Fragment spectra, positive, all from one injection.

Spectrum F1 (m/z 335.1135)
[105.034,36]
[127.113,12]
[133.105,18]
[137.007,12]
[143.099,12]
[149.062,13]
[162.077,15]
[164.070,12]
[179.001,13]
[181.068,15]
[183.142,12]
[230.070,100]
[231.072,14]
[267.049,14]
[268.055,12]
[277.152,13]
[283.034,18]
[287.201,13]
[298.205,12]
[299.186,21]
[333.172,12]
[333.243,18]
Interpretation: Losses from the precursor: C5H8 to 267.049. Low-mass fragments fit 127.113 C8H15O+. Retention 197 s.

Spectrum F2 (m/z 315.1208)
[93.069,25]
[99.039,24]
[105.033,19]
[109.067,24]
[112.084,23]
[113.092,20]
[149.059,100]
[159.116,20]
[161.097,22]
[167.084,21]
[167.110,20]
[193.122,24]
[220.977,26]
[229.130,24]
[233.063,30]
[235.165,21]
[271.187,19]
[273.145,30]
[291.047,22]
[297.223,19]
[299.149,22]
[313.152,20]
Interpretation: Ion formula probably C18H19O5+. This scan alone may not settle the call. Much of the strong signal is not assigned to this ion. Retention 215 s.

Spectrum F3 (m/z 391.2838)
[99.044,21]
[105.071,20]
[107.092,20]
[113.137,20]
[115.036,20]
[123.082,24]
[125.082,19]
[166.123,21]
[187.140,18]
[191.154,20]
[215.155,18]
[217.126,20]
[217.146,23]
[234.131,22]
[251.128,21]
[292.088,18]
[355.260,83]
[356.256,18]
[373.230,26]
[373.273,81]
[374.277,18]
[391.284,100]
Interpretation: Ion formula probably C24H39O4+. Retention 266 s.

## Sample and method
MS platform: maXis
Method: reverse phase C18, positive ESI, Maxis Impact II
Run type: blank
Data set: Lululemon clothes study
